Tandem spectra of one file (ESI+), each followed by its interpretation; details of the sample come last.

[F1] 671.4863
375.254 5 C23H35O4+
575.504 9
576.507 4
577.519 4
669.463 5
671.488 100 C39H68NaO7+ precursor
Which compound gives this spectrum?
Ion formula probably C39H68NaO7+. Eluted at 560 s.

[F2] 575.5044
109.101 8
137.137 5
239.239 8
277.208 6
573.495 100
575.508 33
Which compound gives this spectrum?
Ion formula probably C37H67O4+. A better scan would help confirm this. Some main peaks are unassigned, so the spectrum may be mixed. Eluted at 601 s.

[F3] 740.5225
95.087 2
265.247 2
304.262 41
305.267 9
306.278 100 C20H36NO+
307.283 25
308.294 12 C20H38NO+
309.303 2
313.273 1
337.274 8 C21H37O3+
339.286 2
433.231 4
434.224 1
601.516 2
603.533 17 C39H71O4+
604.541 3
738.509 1
Identity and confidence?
[M+H]+ of C41H74NO8P; a weak lead is LNAPE 18:2/N-18:2, CCCCCC=CCC=CCCCCCCCC(=O)NCCOP(=O)(O)OCC(O)COC(=O)CCCCCCCC=CCC=CCCCCC or something close to it. Likely class: Glycerophospholipids. Eluted at 560 s.
Chance of each structure for C41H74NO8P [M+H]+: LNAPE 18:2/N-18:2, CCCCCC=CCC=CCCCCCCCC(=O)NCCOP(=O)(O)OCC(O)COC(=O)CCCCCCCC=CCC=CCCCCC 0.53; none of these 0.47

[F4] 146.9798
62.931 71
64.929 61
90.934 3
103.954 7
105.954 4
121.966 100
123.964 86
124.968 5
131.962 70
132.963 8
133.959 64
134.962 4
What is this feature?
Reads as inorganic or metal-containing ion. Eluted at 533 s.

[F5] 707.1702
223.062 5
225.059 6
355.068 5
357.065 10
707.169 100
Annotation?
Reads as siloxane background ion. A better scan would help confirm this. Eluted at 603 s.

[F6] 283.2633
69.071 47 C5H9+
79.054 68 C6H7+
81.070 76 C6H9+
83.087 75
93.068 88
95.086 100 C7H11+
97.101 76 C7H13+
107.086 82 C8H11+
109.102 67
111.080 44 C7H11O+
111.119 46
121.102 78 C9H13+
125.093 43
135.115 85
139.112 49 C9H15O+
149.129 87
153.126 38
191.178 38
What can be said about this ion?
Ion formula probably C18H35O2+. The call may need more than this one scan. Eluted at 542 s.

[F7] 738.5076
184.073 3
304.262 30 C20H34NO+
305.269 7 C17H37O4+
306.279 100 C20H36NO+
307.283 21
308.295 10 C20H38NO+
309.295 3
313.273 3
335.259 2
336.261 2
337.275 4 C21H37O3+
339.288 2
433.231 3
434.231 2
599.515 2
603.536 2
736.613 2
Best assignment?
Ion C41H73NO8P+, likely [M+H]+ of C41H72NO8P; structure open. Eluted at 554 s.
Chance of each structure for C41H72NO8P [M+H]+: CCC=CCC=CCC=CCCCCCCCC(=O)OCC(O)COP(=O)(O)OCCNC(=O)CCCCCCCC=CCC=CCCCCC 0.50; none of these 0.50

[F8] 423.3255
81.071 8
95.086 11 C7H11+
107.089 4
109.100 5 C8H13+
121.098 7
123.117 4 C9H15+
135.116 6 C10H15+
137.132 6 C10H17+
147.119 6
149.133 6 C11H17+
164.082 10
165.091 100 C10H13O2+
166.095 8
177.089 5
189.091 5 C12H13O2+
203.105 11
205.121 16
217.120 6
Identity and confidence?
Ion formula C29H43O2+; adduct and structure open. A better scan would help confirm this. Eluted at 606 s.
Chance of each structure: CC(C)=CCCC(C)=CC=CC(C)=CCCC1(C)CCc2c(C)c(O)c(C)c(C)c2O1 as [M+H]+ 0.20; Vatiquinone, CC(C)=CCCC(C)=CCCC(C)=CCCC(C)(O)CCC1=C(C)C(=O)C(C)=C(C)C1=O as [M+H-H2O]+ 0.19; none of these 0.61

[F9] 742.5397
164.006 5
184.069 13
306.279 100 C20H36NO+
307.281 24
308.294 91 C20H38NO+
309.296 27
337.277 5
339.291 5 C21H39O3+
340.290 4
433.235 5 C21H38O7P+
575.503 4 C37H67O4+
576.501 5 C36H66NO4+
599.502 3
603.533 17 C39H71O4+
604.536 11
740.520 4
Best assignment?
Ion formula probably C41H77NO8P+. Eluted at 524 s.
Chance of each structure for C41H76NO8P [M+H]+: LNAPE 18:1/N-18:2, CCCCCC=CCC=CCCCCCCCC(=O)NCCOP(=O)(O)OCC(O)COC(=O)CCCCCCCC=CCCCCCCCC 0.30; none of these 0.70

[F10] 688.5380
121.102 2
135.115 3
149.133 2
244.226 12 C14H30NO2+
245.230 3
247.241 3
264.270 15 C18H34N+
265.270 4
282.279 25 C18H36NO+
283.282 7
300.287 4
490.461 6 C32H60NO2+
491.465 3
508.473 100 C32H62NO3+
509.476 42
510.479 4
526.483 23 C32H64NO4+
527.487 10
What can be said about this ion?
A weak lead: HexCer 32:1;O3, C38H73NO9, [M+H]+. Eluted at 576 s.

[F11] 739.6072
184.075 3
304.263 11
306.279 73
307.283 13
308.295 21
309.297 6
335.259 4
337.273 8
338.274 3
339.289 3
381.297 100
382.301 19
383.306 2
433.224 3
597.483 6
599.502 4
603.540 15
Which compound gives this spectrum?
Ion formula probably C42H84NaO8+. Eluted at 549 s.

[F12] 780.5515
86.097 8 C5H12N+
146.981 91 C2H5NaO4P+
184.073 73
185.076 3
239.238 4
263.236 3
465.237 6 C23H39NaO6P+
575.503 32
576.506 12
577.514 4 C35H70NaO4+
597.485 69
598.488 31
599.494 6
615.501 5
721.478 70 C39H71NaO8P+
722.481 26
723.488 7
780.551 100 C42H80NNaO8P+ precursor
Which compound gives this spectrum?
Ion C42H80NNaO8P+, likely [M+Na]+ of C42H80NO8P; structure open. Likely class: Glycerophospholipids. Eluted at 542 s.

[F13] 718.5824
254.284 4
266.285 18 C18H36N+
272.259 15 C16H34NO2+
284.295 29 C18H38NO+
285.295 10
302.304 6
306.281 8 C20H36NO+
308.296 7 C20H38NO+
520.510 13 C34H66NO2+
538.519 100 C34H68NO3+
539.524 45
540.525 8
556.529 26 C34H70NO4+
557.537 9
577.515 4
599.504 7 C39H67O4+
600.508 4
621.482 8
Identity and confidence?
Probably HexCer 34:0;O3, C40H79NO9, as [M+H]+. Eluted at 629 s.

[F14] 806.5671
86.098 6
146.981 100 C2H5NaO4P+
184.071 10
465.238 5 C23H39NaO6P+
601.517 23
602.516 8 C38H68NO4+
603.533 9
604.536 7
621.477 4
623.500 49
624.507 18 C35H72NNaO4P+
625.520 19
747.497 46 C41H73NaO8P+
748.499 24 C41H74NaO8P+•
749.504 23
750.508 9
804.550 5
806.565 78 C44H82NNaO8P+ precursor
Annotation?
Ion formula probably C44H82NNaO8P+. Eluted at 550 s.

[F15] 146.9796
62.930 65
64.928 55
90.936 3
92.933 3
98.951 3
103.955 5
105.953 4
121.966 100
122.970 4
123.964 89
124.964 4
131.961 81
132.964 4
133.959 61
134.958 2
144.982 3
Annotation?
Reads as inorganic or metal-containing ion. Eluted at 566 s.

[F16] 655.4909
317.208 2 C18H30NaO3+
319.224 4 C18H32NaO3+
375.247 4
655.490 100 C39H68NaO6+ precursor
What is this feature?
Ion formula probably C39H68NaO6+. Eluted at 648 s.

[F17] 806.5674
86.098 7
146.980 100
184.074 28
185.076 7
413.266 7
599.504 7
601.517 32
621.485 18
623.501 58
624.505 29
625.520 15 C41H69O4+
745.480 9
747.492 44 C41H73NaO8P+
748.497 26
749.508 19 C41H75NaO8P+
750.512 8
804.553 13
806.568 83 C44H82NNaO8P+ precursor
Best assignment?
Ion formula probably C44H82NNaO8P+. Eluted at 585 s.

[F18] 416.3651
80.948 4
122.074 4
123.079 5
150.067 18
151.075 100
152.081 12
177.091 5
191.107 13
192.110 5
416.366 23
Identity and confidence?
Formula candidates: C24H51NO2P+ (score 0.12, explains 63%). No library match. Eluted at 650 s.

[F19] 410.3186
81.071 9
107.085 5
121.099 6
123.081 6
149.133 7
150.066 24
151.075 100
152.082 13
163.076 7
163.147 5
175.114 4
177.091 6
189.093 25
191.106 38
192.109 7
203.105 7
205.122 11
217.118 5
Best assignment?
Low-mass fragments fit 152.082 C7H10N3O+, 149.133 C11H17+, 123.081 C8H11O+. No formula scored well. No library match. Eluted at 591 s.

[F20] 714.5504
245.226 4 C18H29+
250.252 8 C17H32N+
262.253 100 C18H32N+
263.256 20
272.260 5
280.263 13 C18H34NO+
304.263 7 C20H34NO+
306.282 6
504.474 5
516.477 22 C34H62NO2+
517.482 7
518.492 7 C34H64NO2+
534.489 16 C34H64NO3+
535.490 7
575.502 5 C37H67O4+
577.517 3
696.543 6 C40H74NO8+
697.547 3
Which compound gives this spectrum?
A weak lead: HexCer 34:2;O3, C40H75NO9, [M+H]+. Eluted at 595 s.

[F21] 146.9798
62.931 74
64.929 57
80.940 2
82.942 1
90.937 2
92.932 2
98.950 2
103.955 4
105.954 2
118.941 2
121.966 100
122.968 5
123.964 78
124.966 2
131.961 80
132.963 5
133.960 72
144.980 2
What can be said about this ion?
Reads as inorganic or metal-containing ion. Eluted at 629 s.

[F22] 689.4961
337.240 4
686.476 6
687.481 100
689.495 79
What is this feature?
Ion formula probably C39H70NaO8+. Another ion of the same compound would help confirm this. Eluted at 557 s.

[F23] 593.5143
95.085 7 C7H11+
109.101 6 C8H13+
123.117 4 C9H15+
135.118 3
137.132 3
147.117 3
163.149 3
239.236 6 C16H31O+
245.226 6 C18H29+
257.248 5 C16H33O2+
263.237 16 C18H31O+
264.240 3
313.274 100 C19H37O3+
314.277 24
337.273 78 C21H37O3+
338.277 20
575.502 26 C37H67O4+
576.506 9
Identity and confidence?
Ion formula probably C37H69O5+. Eluted at 636 s.

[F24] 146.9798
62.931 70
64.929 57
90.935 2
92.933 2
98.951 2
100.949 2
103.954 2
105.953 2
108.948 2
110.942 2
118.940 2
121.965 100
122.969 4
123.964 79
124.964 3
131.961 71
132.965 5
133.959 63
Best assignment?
Reads as inorganic or metal-containing ion. Eluted at 596 s.

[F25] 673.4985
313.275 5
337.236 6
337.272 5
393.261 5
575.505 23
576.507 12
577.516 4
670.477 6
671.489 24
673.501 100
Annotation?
Ion formula probably C39H70NaO7+. A better scan would help confirm this. Eluted at 601 s.

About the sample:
Source given for the study: food metagenome
Acquired on: maXis
Study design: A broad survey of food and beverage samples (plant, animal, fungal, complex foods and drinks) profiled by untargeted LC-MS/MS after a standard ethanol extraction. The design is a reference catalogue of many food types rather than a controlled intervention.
Sample metadata: food category: food_source_plant; setting: solid material, frozen; method: C18 reverse phase UHPLC, ESI positive, Bruker maXis impact HD; extract: ethanol-water (19:1); material: Cookie_NFS
Dataset: GFOP - Food - Beverage - Data set 1
